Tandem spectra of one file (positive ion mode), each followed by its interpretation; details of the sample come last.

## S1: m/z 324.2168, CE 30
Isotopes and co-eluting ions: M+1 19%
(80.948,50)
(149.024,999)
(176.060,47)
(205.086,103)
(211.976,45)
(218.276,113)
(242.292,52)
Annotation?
Likely formula C18H26O4 ([M+NH4]+, ion C18H30NO4+). A better scan would help confirm this. Estimated probability 0.91. Observed at 0.0 min.
Fragment ions: 149.024 C8H5O3+ loss of C10H25NO

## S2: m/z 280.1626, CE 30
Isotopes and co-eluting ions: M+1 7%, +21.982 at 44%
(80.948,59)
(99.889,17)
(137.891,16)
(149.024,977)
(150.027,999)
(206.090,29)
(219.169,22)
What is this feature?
The ion is C16H23O4+. What was isolated is the M+1 isotope of that ion. Observed at 0.1 min.

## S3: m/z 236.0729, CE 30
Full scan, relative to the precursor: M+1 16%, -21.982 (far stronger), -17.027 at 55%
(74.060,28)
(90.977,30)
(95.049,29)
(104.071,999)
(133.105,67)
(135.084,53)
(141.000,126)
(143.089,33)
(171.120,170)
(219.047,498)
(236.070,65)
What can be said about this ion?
Neutral losses: NH3 to 219.047. By mass alone: 104.071 C4H10NO2+. Observed at 0.0 min.

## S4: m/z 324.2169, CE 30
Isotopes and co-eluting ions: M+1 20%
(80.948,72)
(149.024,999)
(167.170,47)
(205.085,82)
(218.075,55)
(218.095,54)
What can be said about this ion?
Likely formula C18H26O4 ([M+NH4]+, ion C18H30NO4+). Estimated probability 0.97. Observed at 0.1 min.
Fragment ions: 149.024 C8H5O3+ loss of C10H25NO
Possible structures for C18H26O4 [M+NH4]+ (probability): 12% 1-O-butyl 2-O-hexyl benzene-1,2-dicarboxylate, CCCCCCOC(=O)c1ccccc1C(=O)OCCCC; 88% something else

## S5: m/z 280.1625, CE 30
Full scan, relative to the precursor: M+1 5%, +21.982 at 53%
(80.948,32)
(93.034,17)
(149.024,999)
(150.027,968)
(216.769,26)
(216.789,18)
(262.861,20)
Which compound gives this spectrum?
The ion is C16H23O4+. What was isolated is the M+1 isotope of that ion. Estimated probability 0.98. Observed at 0.1 min.

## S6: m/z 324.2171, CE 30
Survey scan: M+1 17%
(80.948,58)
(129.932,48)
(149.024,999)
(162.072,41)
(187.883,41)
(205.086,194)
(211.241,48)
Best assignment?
Likely formula C18H26O4 ([M+NH4]+, ion C18H30NO4+). Estimated probability 0.97. Observed at 0.1 min.
Fragment ions: 149.024 C8H5O3+ loss of C10H25NO
Possible structures for C18H26O4 [M+NH4]+ (probability): 12% 1-O-butyl 2-O-hexyl benzene-1,2-dicarboxylate, CCCCCCOC(=O)c1ccccc1C(=O)OCCCC; 88% something else

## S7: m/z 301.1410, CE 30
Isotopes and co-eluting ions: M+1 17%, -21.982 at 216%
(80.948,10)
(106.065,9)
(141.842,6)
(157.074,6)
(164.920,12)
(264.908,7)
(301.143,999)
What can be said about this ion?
The ion is C16H22NaO4+. Another ion of the same compound would help confirm this. Observed at 0.1 min.

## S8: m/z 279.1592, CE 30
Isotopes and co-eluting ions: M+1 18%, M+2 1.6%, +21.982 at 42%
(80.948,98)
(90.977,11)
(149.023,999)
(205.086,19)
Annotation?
Likely formula C16H22O4 ([M+H]+, ion C16H23O4+). Estimated probability 0.82. Observed at 0.1 min.
Fragment ions: 149.023 C8H5O3+ loss of C8H18O
Possible structures for C16H22O4 [M+H]+ (probability): 44% Dibutyl phthalate, CCCCOC(=O)c1ccccc1C(=O)OCCCC; 3% Diisobutyl phthalate, CC(C)COC(=O)c1ccccc1C(=O)OCC(C)C; 53% something else

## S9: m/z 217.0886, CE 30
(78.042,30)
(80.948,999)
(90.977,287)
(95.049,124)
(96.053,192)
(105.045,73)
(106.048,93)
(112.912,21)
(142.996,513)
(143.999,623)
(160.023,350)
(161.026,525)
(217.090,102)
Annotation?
Neutral losses: C4H8 to 161.026. By mass alone: 95.049 C6H7O+. Observed at 0.0 min.

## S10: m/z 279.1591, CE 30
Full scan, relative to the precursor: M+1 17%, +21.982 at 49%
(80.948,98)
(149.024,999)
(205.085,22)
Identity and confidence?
Likely formula C16H22O4 ([M+H]+, ion C16H23O4+). Class: Benzene and substituted derivatives. Estimated probability 0.72. Observed at 0.1 min.
Fragment ions: 149.024 C8H5O3+ loss of C8H18O
Possible structures for C16H22O4 [M+H]+ (probability): 38% Dibutyl phthalate, CCCCOC(=O)c1ccccc1C(=O)OCCCC; 6% Diisobutyl phthalate, CC(C)COC(=O)c1ccccc1C(=O)OCC(C)C; 4% Octyl hydrogen phthalate, CCCCCCCCOC(=O)c1ccccc1C(=O)O; 3% Butyl isobutyl phthalate, CCCCOC(=O)c1ccccc1C(=O)OCC(C)C; 49% something else

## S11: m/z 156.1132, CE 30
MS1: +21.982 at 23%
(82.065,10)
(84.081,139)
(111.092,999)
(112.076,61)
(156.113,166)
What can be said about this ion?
Likely formula C7H13N3O ([M+H]+, ion C7H14N3O+). Estimated probability 0.71. Observed at 0.1 min.
Fragment ions: 84.081 C5H10N+ loss of C2H4N2O; 111.092 C6H11N2+ loss of CH3NO; 112.076 C6H10NO+ loss of CH4N2; 156.113 precursor

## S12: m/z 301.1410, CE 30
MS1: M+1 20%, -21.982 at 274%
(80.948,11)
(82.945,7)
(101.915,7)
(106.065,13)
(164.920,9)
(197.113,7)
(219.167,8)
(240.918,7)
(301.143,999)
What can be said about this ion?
The ion is C16H22NaO4+. Another ion of the same compound would help confirm this. Observed at 0.1 min.

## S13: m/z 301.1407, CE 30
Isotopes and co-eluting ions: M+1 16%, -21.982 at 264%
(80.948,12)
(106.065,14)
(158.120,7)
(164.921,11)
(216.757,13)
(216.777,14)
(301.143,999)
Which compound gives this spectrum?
The ion is C16H22NaO4+. Another ion of the same compound would help confirm this. Observed at 0.0 min.

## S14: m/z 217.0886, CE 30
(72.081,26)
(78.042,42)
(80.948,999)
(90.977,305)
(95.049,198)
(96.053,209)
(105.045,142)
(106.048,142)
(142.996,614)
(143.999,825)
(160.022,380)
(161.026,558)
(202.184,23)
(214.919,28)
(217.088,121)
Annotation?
Neutral losses: C4H8 to 161.026. By mass alone: 95.049 C6H7O+. Observed at 0.1 min.

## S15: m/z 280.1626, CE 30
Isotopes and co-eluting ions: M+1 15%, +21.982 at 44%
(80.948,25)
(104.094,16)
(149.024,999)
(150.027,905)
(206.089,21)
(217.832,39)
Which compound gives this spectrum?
Tentatively Dibutyl phthalate, CCCCOC(=O)c1ccccc1C(=O)OCCCC or a related isomer (C16H22O4, [M+H]+). What was isolated is the M+1 isotope of that ion. Estimated probability 0.54. Observed at 0.0 min.

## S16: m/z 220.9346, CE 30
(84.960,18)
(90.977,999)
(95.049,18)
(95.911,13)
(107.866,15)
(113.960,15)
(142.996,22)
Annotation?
Reads as inorganic or metal-containing ion. Estimated probability 0.65. Observed at 0.0 min.

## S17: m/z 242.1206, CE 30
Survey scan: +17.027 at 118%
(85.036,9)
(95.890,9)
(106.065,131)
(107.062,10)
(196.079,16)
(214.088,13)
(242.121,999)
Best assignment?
Tentative composition C12H20NO2S+. A better scan would help confirm this. Estimated probability 0.84. Observed at 0.1 min.
Fragment ions: 106.065 C7H8N+ loss of C5H12O2S; 196.079 C10H14NOS+ loss of C2H6O; 242.121 precursor

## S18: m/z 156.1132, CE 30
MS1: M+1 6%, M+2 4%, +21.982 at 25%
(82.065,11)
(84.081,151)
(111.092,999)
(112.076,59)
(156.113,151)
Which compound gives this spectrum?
Likely formula C7H13N3O ([M+H]+, ion C7H14N3O+). Estimated probability 0.71. Observed at 0.1 min.
Fragment ions: 84.081 C5H10N+ loss of C2H4N2O; 111.092 C6H11N2+ loss of CH3NO; 112.076 C6H10NO+ loss of CH4N2; 156.113 precursor

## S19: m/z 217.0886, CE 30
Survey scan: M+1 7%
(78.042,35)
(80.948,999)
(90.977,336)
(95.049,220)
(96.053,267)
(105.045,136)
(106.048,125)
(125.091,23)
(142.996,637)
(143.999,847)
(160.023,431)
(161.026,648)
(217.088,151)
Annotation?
Neutral losses: C4H8 to 161.026. By mass alone: 95.049 C6H7O+. Observed at 0.1 min.

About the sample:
Organism or sample type: Arabidopsis thaliana
Acquired on: Thermo Q Exactive HF hybrid Orbitrap
This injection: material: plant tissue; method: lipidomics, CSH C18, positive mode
Data set: Arabidopsis Nit1 knockout metabolomics
